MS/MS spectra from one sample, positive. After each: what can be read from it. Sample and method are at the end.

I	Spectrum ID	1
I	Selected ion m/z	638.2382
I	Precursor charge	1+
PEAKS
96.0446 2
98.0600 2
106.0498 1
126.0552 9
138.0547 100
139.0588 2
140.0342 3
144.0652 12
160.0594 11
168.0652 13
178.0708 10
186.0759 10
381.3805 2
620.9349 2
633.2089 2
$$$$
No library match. Tentative formulas, best first: C37H36NO9+, score 0.12. Observed at 2.0 min.

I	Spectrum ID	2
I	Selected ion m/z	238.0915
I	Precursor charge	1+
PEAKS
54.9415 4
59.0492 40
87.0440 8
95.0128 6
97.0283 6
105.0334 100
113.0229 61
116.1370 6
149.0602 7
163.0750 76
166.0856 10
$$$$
Ion formula probably C8H16NO7+. A better scan would help confirm this. Estimated probability 0.54. Observed at 1.9 min.
Fragment ions: m/z 59.0492 C3H7O+; m/z 87.0440 C4H7O2+; m/z 95.0128 C5H3O2+; m/z 97.0283 C5H5O2+; m/z 105.0334 C7H5O+; m/z 113.0229 C5H5O3+

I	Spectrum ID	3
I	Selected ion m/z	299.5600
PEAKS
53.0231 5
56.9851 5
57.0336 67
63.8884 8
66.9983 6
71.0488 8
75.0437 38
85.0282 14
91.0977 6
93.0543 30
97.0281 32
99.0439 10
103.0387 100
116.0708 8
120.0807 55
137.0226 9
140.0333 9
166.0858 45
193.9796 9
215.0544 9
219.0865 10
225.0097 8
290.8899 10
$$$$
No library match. Formula: undetermined. By mass alone: 93.0543 C3H9O3+, 75.0437 C3H7O2+, 57.0336 C3H5O+. Observed at 1.8 min.

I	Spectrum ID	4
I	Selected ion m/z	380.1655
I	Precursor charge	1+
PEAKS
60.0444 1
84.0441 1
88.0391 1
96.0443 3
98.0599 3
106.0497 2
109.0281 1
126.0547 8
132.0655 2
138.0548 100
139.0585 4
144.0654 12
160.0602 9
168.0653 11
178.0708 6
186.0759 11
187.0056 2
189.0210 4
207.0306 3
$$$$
C14H26N3O9+; most likely C14H25N3O9 as [M+H]+. No structure assigned. Likely class: Organooxygen compounds. Estimated probability 0.73. Observed at 2.0 min.
Fragment ions: m/z 126.0547 C6H8NO2+; m/z 138.0548 C7H8NO2+; m/z 144.0654 C6H10NO3+; m/z 160.0602 C6H10NO4+; m/z 168.0653 C8H10NO3+; m/z 178.0708 C6H12NO5+; m/z 186.0759 C8H12NO4+
Possible structures for C14H25N3O9 [M+H]+ (probability): 0.08 CC(=O)NC1C(OCC(NC(=O)C(C)N)C(=O)O)OC(CO)C(O)C1O (in silico); 0.03 CC(=O)NC1C(OC(C)C(NC(=O)CN)C(=O)O)OC(CO)C(O)C1O (in silico); 0.89 not listed

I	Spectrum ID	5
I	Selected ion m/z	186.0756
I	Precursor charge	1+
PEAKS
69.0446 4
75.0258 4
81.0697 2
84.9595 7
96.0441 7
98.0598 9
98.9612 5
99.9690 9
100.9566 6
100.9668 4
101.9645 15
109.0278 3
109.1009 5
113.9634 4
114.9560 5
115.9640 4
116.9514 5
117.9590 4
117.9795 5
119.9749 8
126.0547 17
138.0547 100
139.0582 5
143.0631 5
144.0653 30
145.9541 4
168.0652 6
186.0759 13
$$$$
Ion formula probably C8H12NO4+. A better scan would help confirm this. Estimated probability 0.87. Observed at 2.1 min.
Fragment ions: m/z 96.0441 C5H6NO+; m/z 98.0598 C5H8NO+; m/z 126.0547 C6H8NO2+; m/z 138.0547 C7H8NO2+; m/z 144.0653 C6H10NO3+; m/z 168.0652 C8H10NO3+; m/z 186.0759 C8H12NO4+ (precursor)

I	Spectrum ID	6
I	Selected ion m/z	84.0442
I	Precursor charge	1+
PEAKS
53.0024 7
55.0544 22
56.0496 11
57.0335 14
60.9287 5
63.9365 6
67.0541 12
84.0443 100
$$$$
Ion formula C4H6NO+; adduct and structure open. A better scan would help confirm this. Observed at 1.8 min.

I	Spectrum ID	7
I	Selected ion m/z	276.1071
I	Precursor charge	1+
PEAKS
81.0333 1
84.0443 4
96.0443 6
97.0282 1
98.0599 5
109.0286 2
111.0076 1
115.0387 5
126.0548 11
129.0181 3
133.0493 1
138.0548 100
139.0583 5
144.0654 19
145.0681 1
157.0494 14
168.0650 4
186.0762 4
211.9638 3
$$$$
[M+H-H2O]+ of C11H19NO8, probably N-Acetylmuramic Acid, CC(=O)NC1C(O)OC(CO)C(O)C1OC(C)C(=O)O. Likely class: Organooxygen compounds. Estimated probability 0.76. Observed at 1.9 min.
Fragment ions: m/z 96.0443 C5H6NO+; m/z 98.0599 C5H8NO+; m/z 115.0387 C5H7O3+; m/z 126.0548 C6H8NO2+; m/z 138.0548 C7H8NO2+; m/z 144.0654 C6H10NO3+; m/z 157.0494 C7H9O4+; m/z 168.0650 C8H10NO3+
Possible structures (probability): 0.76 N-Acetylmuramic Acid, CC(=O)NC1C(O)OC(CO)C(O)C1OC(C)C(=O)O as [M+H-H2O]+; 0.13 CC(O)=NC1C2OCC(O2)C(O)C1OC(C)C(=O)O as [M+H]+; 0.11 not listed

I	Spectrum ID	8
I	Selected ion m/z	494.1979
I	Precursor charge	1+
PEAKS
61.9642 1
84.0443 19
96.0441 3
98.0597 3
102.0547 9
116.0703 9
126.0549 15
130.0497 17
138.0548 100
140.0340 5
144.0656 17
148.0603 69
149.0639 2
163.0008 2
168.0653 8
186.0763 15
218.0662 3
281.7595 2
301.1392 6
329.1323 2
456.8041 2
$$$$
[M+H]+ of C19H31N3O12; a weak lead is CC(=O)NC1C(O)OC(CO)C(O)C1OC(C)C(=O)NC(C)C(=O)NC(CCC(=O)O)C(=O)O or something close to it. Estimated probability 0.58. Observed at 2.0 min.
Fragment ions: m/z 84.0443 C4H6NO+; m/z 102.0547 C4H8NO2+; m/z 116.0703 C5H10NO2+; m/z 126.0549 C6H8NO2+; m/z 130.0497 C5H8NO3+; m/z 138.0548 C7H8NO2+; m/z 140.0340 C6H6NO3+; m/z 144.0656 C6H10NO3+; m/z 148.0603 C5H10NO4+; m/z 168.0653 C8H10NO3+; m/z 186.0763 C8H12NO4+; m/z 301.1392 C13H21N2O6+
Possible structures for C19H31N3O12 [M+H]+ (probability): 0.58 CC(=O)NC1C(O)OC(CO)C(O)C1OC(C)C(=O)NC(C)C(=O)NC(CCC(=O)O)C(=O)O; 0.42 not listed

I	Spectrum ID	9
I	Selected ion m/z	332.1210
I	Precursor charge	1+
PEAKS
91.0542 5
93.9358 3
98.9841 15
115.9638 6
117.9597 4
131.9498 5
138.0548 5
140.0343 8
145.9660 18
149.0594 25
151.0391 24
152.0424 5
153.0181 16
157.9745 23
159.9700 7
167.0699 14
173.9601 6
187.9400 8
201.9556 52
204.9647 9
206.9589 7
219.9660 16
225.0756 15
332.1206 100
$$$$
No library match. Formula: undetermined. By mass alone: 140.0343 C6H6NO3+, 91.0542 C7H7+. Observed at 2.0 min.

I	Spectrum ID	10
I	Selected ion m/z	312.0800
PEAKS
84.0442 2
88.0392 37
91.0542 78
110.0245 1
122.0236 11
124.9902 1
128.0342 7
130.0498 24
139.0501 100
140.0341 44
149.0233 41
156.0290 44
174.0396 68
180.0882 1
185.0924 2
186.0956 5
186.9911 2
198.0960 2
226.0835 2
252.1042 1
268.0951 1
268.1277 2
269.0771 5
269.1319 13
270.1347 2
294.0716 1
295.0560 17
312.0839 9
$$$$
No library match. Tentative formulas, best first: C10H15N3NaO7+, score 0.53; C12H14N3O7+, score 0.25. Top candidate: [M+Na]+ of C10H15N3O7. If C10H15N3NaO7+: peaks explained: 295.0560 C10H12N2NaO7+, 174.0396 C6H8NO5+, 156.0290 C6H6NO4+, 149.0233 C8H5O3+, 140.0341 C6H6NO3+, 139.0501 C6H7N2O2+, 130.0498 C5H8NO3+, 128.0342 C5H6NO3+, 122.0236 C6H4NO2+, 91.0542 C7H7+, 88.0392 C3H6NO2+. Observed at 2.1 min.

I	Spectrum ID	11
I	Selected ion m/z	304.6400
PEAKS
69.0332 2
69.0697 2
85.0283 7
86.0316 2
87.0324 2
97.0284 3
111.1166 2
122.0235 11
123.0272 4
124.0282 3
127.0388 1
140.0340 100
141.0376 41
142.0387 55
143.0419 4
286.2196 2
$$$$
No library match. Formula: undetermined. By mass alone: 85.0283 C4H5O2+. Observed at 1.8 min.

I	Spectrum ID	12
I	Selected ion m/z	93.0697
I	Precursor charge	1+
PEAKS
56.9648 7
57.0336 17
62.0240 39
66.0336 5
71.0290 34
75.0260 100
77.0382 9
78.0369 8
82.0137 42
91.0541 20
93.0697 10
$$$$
Ion formula probably C7H9+. Much of the strong signal is not assigned to this ion. Observed at 1.9 min.

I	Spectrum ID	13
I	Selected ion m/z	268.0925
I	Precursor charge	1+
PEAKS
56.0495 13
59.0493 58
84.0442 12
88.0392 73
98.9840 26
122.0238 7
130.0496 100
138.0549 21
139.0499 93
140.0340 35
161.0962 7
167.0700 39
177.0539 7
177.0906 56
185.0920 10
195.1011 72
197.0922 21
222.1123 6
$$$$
Ion formula probably C11H14N3O5+. Likely class: Carboxylic acids and derivatives. Estimated probability 0.64. Observed at 2.0 min.
Fragment ions: m/z 56.0495 C3H6N+; m/z 59.0493 C3H7O+; m/z 84.0442 C4H6NO+; m/z 88.0392 C3H6NO2+; m/z 122.0238 C6H4NO2+; m/z 130.0496 C5H8NO3+; m/z 138.0549 C7H8NO2+; m/z 139.0499 C6H7N2O2+; m/z 140.0340 C6H6NO3+; m/z 167.0700 C9H11O3+; m/z 177.0539 C10H9O3+; m/z 185.0920 C8H13N2O3+; m/z 197.0922 C9H13N2O3+
Possible structures for C11H13N3O5 [M+H]+ (probability): 0.39 2-amino-5-(4-nitroanilino)-5-oxopentanoic acid, NC(CCC(=O)Nc1ccc([N+](=O)[O-])cc1)C(=O)O; 0.03 NC(CCC(=O)Nc1ccncc1C(=O)O)C(=O)O (in silico); 0.58 not listed

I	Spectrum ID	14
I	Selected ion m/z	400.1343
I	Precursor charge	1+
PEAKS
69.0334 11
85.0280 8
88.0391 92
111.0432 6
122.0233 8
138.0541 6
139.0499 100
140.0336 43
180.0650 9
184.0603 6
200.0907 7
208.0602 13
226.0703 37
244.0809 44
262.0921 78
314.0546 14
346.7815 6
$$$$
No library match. Tentative formulas, best first: C16H22N3O9+, score 0.38. By mass alone: 88.0391 C3H6NO2+. Observed at 2.0 min.

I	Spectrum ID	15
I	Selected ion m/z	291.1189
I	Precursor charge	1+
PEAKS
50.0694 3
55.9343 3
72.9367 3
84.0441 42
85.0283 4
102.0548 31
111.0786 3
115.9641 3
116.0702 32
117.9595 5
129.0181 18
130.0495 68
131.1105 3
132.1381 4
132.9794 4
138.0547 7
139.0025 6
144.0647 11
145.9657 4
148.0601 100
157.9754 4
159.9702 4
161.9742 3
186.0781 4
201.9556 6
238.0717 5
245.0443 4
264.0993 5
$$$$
[M+H]+ of C11H18N2O7; a weak lead is CC(O)C(=O)NC(C)C(=O)NC(CCC(=O)O)C(=O)O or something close to it. Likely class: Carboxylic acids and derivatives. Estimated probability 0.65. Observed at 1.8 min.
Fragment ions: m/z 84.0441 C4H6NO+; m/z 102.0548 C4H8NO2+; m/z 116.0702 C5H10NO2+; m/z 129.0181 C5H5O4+; m/z 130.0495 C5H8NO3+; m/z 138.0547 C7H8NO2+; m/z 144.0647 C6H10NO3+; m/z 148.0601 C5H10NO4+; m/z 238.0717 C11H12NO5+
Possible structures for C11H18N2O7 [M+H]+ (probability): 0.65 CC(O)C(=O)NC(C)C(=O)NC(CCC(=O)O)C(=O)O; 0.35 not listed

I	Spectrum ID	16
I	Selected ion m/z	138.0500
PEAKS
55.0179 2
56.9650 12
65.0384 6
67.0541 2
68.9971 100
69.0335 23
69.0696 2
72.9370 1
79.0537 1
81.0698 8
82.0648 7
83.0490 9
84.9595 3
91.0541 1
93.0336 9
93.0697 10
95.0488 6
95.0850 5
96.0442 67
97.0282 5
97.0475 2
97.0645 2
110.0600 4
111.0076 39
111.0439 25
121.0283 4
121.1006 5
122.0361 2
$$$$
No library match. Formula: undetermined. By mass alone: 93.0697 C7H9+. Observed at 2.0 min.

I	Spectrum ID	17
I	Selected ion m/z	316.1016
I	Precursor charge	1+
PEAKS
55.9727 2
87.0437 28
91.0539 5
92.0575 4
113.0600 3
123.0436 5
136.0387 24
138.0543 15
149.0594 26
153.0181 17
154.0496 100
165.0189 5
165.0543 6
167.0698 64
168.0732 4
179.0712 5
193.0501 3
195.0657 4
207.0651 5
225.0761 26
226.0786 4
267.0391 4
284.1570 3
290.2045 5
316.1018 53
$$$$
Ion formula probably C11H19NNaO8+. This ion alone may not settle the call. Estimated probability 0.73. Observed at 2.0 min.
Fragment ions: m/z 87.0437 C4H7O2+; m/z 91.0539 C7H7+; m/z 123.0436 C7H7O2+; m/z 136.0387 C7H6NO2+; m/z 138.0543 C7H8NO2+; m/z 149.0594 C9H9O2+; m/z 153.0181 C7H5O4+; m/z 154.0496 C7H8NO3+; m/z 165.0189 C8H5O4+; m/z 165.0543 C9H9O3+; m/z 167.0698 C9H11O3+; m/z 179.0712 C10H11O3+; m/z 225.0761 C11H13O5+; m/z 316.1018 C11H19NNaO8+ (precursor)

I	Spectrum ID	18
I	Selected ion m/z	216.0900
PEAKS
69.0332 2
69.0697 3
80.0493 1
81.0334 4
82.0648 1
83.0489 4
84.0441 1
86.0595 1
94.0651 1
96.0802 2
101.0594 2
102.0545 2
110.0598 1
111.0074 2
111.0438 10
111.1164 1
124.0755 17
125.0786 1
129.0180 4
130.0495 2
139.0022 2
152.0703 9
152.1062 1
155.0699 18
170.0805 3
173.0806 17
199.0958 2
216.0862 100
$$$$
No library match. Formula: undetermined. By mass alone: 94.0651 C6H8N+, 69.0697 C5H9+. Observed at 1.8 min.

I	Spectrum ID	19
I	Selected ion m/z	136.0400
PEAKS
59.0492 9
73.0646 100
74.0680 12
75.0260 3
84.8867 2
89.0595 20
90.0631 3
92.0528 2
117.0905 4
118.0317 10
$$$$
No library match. Formula: undetermined. By mass alone: 59.0492 C3H7O+. Observed at 1.9 min.

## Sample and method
Organisms in the study include: Bacteria, Fungi
Mass spectrometer: Q Exactive Plus
Preparation in this study: Wood shavings (20 mg) extracted in 50/50 methanol/water overnight; swabs extracted in ethanol; dried and reconstituted in 5% acetonitrile/water with 0.1% formic acid; reverse phase LC-MS/MS on Q Exactive Plus.
Material: wood shavings extract
Method: reverse phase LC-MS/MS, Q Exactive Plus
Extract: 50% methanol soak
Dataset: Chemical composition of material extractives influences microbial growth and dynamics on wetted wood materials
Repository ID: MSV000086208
